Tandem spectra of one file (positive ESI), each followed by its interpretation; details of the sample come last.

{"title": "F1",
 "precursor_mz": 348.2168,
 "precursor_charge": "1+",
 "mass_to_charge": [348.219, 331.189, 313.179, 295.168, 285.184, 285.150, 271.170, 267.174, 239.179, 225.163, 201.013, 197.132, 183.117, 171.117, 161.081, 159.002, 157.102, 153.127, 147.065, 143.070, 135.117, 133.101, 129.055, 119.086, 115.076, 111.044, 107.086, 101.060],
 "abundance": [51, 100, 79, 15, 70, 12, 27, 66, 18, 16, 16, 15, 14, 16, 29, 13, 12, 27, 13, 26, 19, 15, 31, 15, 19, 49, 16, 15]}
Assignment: Assigned ions: 267.174 C19H23O+, 111.044 C6H7O2+. Ion C20H30NO4+, likely [M+NH4]+ of C20H26O4; structure open. Retention 9.7 min.

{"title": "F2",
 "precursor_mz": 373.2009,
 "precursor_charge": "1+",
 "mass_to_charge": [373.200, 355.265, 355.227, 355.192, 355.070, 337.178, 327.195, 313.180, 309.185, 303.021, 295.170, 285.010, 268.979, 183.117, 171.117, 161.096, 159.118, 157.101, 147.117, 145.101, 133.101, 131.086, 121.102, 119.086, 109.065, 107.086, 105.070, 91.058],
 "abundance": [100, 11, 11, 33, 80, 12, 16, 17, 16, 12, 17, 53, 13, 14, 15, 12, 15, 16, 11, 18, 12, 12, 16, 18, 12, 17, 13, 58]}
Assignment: Peaks explained: 355.192 C22H27O4+, 119.086 C9H11+. The ion is C22H29O5+. Retention 9.5 min.

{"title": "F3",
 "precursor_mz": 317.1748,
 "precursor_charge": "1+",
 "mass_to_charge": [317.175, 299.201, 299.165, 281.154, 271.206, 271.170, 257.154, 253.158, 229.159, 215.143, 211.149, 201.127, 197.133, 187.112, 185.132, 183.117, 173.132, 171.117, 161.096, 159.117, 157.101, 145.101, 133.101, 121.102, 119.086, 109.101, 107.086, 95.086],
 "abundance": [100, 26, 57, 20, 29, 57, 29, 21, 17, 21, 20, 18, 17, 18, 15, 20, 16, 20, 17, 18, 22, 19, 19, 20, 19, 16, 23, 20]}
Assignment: Fragment formulas: 299.165 C19H23O3+, 271.170 C18H23O2+, 257.154 C17H21O2+, 215.143 C15H19O+, 157.101 C12H13+, 107.086 C8H11+. Ion C19H25O4+, likely [M+H]+ of C19H24O4; structure open. Retention 9.5 min.

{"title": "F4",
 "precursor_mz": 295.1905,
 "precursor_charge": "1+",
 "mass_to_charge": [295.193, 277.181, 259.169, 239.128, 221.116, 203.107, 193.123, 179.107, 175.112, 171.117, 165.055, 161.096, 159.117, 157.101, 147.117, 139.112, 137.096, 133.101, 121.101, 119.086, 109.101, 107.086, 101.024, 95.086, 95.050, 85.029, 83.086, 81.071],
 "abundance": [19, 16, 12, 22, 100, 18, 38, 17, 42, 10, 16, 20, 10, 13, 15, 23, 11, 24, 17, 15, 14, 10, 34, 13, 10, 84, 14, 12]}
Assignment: Assigned ions: 193.123 C12H17O2+, 175.112 C12H15O+, 139.112 C9H15O+, 133.101 C10H13+, 101.024 C4H5O3+, 85.029 C4H5O2+. Ion C17H27O4+, likely [M+H]+ of C17H26O4; structure open. Retention 9.7 min.

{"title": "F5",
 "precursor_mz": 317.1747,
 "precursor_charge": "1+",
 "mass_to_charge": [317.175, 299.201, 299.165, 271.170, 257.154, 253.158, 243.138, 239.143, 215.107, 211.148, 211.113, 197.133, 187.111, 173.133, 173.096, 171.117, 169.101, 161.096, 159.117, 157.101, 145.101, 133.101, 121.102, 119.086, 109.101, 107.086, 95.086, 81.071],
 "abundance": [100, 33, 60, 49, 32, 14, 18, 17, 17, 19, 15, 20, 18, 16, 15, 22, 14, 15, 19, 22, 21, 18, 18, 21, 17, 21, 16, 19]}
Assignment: Fragment formulas: 299.165 C19H23O3+, 271.170 C18H23O2+, 257.154 C17H21O2+, 171.117 C13H15+, 157.101 C12H13+, 119.086 C9H11+. Ion C19H25O4+, likely [M+H]+ of C19H24O4; structure open. Retention 9.7 min.

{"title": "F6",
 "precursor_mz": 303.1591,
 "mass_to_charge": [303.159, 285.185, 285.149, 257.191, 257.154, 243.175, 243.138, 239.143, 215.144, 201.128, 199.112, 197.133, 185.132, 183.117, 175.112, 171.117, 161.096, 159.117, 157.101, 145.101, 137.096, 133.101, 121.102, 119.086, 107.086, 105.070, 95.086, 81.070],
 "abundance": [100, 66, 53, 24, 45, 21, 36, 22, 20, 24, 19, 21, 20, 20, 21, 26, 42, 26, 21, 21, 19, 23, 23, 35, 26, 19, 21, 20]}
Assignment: The ion is C18H23O4+. Retention 9.5 min.

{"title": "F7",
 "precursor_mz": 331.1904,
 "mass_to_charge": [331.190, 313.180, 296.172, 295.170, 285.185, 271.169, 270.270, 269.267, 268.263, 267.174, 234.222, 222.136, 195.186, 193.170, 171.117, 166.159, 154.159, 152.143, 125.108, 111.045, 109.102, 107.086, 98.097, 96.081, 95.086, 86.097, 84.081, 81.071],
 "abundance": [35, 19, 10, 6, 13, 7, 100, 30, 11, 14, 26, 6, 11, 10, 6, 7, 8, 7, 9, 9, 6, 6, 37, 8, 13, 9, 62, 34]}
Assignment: Precursor loses CH2O2 to 285.185, CH2O2 + H2O to 267.174. Small ions: 98.097 C6H12N+, 84.081 C5H10N+, 81.071 C6H9+. Retention 9.7 min.

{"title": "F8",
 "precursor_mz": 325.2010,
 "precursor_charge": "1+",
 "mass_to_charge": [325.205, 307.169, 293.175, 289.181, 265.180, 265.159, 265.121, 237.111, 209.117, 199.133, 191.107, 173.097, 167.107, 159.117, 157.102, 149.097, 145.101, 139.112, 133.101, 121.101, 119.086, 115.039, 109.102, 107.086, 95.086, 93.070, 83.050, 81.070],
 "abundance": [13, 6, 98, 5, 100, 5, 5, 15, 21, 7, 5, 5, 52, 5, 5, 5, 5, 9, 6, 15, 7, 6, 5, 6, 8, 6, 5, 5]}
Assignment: Peaks explained: 293.175 C17H25O4+, 265.180 C16H25O3+, 209.117 C12H17O3+, 167.107 C10H15O2+, 139.112 C9H15O+, 121.101 C9H13+. Ion C18H29O5+, likely [M+H]+ of C18H28O5; structure open. Retention 9.5 min.

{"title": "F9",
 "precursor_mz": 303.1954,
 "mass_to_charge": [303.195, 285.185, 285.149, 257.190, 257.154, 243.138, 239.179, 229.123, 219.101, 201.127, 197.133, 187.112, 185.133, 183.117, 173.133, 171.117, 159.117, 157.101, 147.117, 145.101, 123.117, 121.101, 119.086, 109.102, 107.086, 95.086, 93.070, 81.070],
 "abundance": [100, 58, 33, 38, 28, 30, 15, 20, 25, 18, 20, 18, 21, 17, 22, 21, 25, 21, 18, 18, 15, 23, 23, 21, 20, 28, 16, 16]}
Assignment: Fragment formulas: 257.154 C17H21O2+, 243.138 C16H19O2+, 159.117 C12H15+, 95.086 C7H11+. The ion is C19H27O3+. Retention 9.7 min.

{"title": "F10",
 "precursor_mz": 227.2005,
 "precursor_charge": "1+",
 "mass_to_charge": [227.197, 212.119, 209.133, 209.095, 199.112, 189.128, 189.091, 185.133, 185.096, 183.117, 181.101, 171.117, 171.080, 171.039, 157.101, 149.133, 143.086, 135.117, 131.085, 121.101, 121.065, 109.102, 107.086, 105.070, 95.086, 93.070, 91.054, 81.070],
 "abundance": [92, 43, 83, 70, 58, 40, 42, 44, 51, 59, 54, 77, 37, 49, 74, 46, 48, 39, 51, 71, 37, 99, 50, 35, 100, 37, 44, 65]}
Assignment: The ion is C14H27O2+. Retention 10.0 min.

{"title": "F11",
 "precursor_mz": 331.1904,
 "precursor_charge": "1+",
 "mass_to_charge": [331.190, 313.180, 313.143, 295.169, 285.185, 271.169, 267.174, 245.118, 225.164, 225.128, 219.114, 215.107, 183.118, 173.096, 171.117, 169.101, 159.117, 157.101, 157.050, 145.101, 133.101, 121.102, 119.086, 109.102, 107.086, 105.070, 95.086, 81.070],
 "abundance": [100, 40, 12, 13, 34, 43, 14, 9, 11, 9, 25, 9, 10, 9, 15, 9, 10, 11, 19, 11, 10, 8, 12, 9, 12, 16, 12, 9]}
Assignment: Fragment formulas: 171.117 C13H15+, 157.050 C7H9O4+, 105.070 C8H9+. The ion is C20H27O4+. Retention 9.6 min.

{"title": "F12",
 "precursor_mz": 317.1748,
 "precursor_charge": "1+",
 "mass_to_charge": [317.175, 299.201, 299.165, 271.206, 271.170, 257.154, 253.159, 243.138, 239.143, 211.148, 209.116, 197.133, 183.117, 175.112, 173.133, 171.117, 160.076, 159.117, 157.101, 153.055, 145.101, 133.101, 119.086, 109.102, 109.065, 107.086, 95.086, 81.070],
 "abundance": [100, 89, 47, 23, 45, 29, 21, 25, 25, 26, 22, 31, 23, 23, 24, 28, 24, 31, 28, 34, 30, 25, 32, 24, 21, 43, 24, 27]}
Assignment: Peaks explained: 299.165 C19H23O3+, 271.170 C18H23O2+, 153.055 C8H9O3+, 107.086 C8H11+. Ion C19H25O4+, likely [M+H]+ of C19H24O4; structure open. Retention 9.8 min.

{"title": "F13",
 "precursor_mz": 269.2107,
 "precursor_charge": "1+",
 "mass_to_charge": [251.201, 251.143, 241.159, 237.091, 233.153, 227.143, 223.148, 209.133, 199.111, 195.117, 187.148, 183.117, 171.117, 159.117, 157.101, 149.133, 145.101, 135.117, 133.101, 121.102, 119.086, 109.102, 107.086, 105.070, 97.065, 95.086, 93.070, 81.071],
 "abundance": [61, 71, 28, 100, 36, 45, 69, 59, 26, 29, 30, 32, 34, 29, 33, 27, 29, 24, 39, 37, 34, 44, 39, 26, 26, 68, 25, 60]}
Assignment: Assigned ions: 251.201 C16H27O2+, 95.086 C7H11+, 81.071 C6H9+. Best ion formula, uncertain: C16H29O3+. Retention 10.0 min.

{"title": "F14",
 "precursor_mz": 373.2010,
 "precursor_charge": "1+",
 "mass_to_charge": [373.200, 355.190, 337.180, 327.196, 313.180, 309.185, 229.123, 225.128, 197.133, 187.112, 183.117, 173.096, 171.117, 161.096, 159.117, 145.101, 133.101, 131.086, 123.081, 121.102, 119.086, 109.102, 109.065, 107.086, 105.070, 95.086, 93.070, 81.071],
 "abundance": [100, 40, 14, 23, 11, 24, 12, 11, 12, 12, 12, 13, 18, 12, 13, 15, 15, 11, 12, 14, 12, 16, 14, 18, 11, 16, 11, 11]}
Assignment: Main product ions: 327.196 C21H27O3+, 309.185 C21H25O2+, 171.117 C13H15+, 107.086 C8H11+. The ion is C22H29O5+. Retention 9.4 min.

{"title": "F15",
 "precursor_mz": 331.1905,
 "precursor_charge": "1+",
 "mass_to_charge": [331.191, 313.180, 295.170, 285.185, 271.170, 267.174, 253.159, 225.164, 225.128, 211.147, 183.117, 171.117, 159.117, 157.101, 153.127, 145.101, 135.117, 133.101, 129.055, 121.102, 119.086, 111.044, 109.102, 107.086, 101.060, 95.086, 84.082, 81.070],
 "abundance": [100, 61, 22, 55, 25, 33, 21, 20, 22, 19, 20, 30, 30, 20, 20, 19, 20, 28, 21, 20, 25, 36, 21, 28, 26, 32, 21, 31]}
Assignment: Precursor loses H2O to 313.180, CH2O2 to 285.185, C2H4O2 to 271.170, CH2O2 + H2O to 267.174. Small ions: 111.044 C6H7O2+, 95.086 C7H11+, 81.070 C6H9+. Retention 9.8 min.

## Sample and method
Source given for the study: environmental samples
Instrument: Q Exactive
Preparation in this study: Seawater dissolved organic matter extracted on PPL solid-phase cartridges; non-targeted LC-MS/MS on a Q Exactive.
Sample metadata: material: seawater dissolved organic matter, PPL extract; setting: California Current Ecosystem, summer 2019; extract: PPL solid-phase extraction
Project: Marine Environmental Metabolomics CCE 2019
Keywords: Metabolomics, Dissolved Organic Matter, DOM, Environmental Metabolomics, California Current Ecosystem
